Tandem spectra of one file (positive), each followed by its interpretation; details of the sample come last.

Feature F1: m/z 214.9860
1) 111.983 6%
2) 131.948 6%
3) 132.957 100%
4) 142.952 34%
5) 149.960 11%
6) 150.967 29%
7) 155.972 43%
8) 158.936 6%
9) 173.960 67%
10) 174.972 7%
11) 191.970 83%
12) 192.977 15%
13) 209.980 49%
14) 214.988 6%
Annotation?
Likely inorganic or metal-containing ion. Eluted at 897 s.

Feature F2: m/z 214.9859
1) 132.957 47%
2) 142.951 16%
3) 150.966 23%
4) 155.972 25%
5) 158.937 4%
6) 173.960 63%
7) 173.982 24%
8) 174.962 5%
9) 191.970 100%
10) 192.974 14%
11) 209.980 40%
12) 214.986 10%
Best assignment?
Likely inorganic or metal-containing ion. Eluted at 881 s.

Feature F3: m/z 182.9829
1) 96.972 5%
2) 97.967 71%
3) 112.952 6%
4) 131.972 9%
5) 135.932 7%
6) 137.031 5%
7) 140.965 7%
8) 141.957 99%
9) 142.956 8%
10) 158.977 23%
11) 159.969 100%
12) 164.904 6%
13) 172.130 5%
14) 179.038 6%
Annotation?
Likely inorganic or metal-containing ion. Eluted at 879 s.

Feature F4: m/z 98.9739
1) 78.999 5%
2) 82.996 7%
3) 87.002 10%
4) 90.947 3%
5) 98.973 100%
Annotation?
Best ion formula, uncertain: H3O4S+. Possibly formed in the source. Eluted at 876 s.

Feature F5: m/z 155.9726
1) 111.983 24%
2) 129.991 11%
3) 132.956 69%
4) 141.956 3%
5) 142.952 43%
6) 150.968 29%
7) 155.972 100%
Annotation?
Likely inorganic or metal-containing ion. Eluted at 884 s.

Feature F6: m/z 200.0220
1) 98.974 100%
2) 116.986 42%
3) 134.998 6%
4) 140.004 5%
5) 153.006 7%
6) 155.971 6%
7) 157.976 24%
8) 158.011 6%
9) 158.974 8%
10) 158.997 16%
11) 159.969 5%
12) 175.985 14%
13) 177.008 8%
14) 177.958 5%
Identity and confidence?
Likely inorganic or metal-containing ion. Eluted at 902 s.

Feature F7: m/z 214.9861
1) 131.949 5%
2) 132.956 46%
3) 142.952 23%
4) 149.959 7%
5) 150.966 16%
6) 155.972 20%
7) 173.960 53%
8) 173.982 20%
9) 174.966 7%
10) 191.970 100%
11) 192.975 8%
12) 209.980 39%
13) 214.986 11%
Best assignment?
Likely inorganic or metal-containing ion. Eluted at 879 s.

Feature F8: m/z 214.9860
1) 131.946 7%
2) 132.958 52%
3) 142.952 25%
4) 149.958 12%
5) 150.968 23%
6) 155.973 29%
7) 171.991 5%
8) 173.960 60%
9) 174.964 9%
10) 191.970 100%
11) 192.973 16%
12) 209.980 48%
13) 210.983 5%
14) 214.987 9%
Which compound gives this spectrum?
Likely inorganic or metal-containing ion. Eluted at 880 s.

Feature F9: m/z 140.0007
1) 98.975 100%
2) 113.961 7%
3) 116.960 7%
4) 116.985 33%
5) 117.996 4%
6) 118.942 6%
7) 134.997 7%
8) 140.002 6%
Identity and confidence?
Likely inorganic or metal-containing ion. Eluted at 876 s.

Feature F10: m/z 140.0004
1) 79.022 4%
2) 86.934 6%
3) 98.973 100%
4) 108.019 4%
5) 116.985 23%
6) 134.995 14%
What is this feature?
Likely inorganic or metal-containing ion. Eluted at 879 s.

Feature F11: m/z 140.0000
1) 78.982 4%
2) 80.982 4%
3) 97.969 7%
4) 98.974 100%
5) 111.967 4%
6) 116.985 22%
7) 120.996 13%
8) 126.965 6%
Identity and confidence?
Likely inorganic or metal-containing ion. Eluted at 878 s.

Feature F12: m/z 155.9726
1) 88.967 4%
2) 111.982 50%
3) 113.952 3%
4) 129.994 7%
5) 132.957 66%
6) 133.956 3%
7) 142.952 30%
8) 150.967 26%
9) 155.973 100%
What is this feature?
Likely inorganic or metal-containing ion. Eluted at 895 s.

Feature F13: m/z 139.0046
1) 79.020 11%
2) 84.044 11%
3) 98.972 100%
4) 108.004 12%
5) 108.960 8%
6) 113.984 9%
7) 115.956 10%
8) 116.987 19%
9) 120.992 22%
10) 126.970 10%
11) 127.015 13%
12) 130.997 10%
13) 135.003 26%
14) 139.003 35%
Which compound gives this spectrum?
Best ion formula, uncertain: C3H7O4S+. This scan alone may not settle the call. Much of the strong signal is not assigned to this ion. Eluted at 871 s.

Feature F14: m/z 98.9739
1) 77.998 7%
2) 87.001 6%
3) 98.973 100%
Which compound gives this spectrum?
Best ion formula, uncertain: H3O4S+. Possibly formed in the source. Eluted at 879 s.

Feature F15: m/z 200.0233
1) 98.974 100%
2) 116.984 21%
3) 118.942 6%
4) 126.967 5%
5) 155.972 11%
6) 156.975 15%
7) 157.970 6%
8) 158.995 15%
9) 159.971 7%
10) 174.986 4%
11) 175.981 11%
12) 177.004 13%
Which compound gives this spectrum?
Likely inorganic or metal-containing ion. This scan alone may not settle the call. Eluted at 901 s.

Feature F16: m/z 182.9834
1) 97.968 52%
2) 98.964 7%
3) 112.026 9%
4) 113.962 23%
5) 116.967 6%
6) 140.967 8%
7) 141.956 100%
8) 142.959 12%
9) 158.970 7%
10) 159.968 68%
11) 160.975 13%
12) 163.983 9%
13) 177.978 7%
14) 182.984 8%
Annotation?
Likely inorganic or metal-containing ion. Eluted at 878 s.

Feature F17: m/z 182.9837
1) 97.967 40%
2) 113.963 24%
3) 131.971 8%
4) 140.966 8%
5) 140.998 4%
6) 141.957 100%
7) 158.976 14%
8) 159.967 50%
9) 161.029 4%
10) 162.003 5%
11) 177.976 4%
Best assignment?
Likely inorganic or metal-containing ion. Eluted at 880 s.

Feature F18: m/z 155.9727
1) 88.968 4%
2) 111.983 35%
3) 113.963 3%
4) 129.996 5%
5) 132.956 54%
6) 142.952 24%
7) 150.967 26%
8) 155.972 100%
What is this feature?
Likely inorganic or metal-containing ion. Eluted at 896 s.

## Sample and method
Sample origin: Mus musculus
Instrument: maXis
Project: CalTech murine model autism study
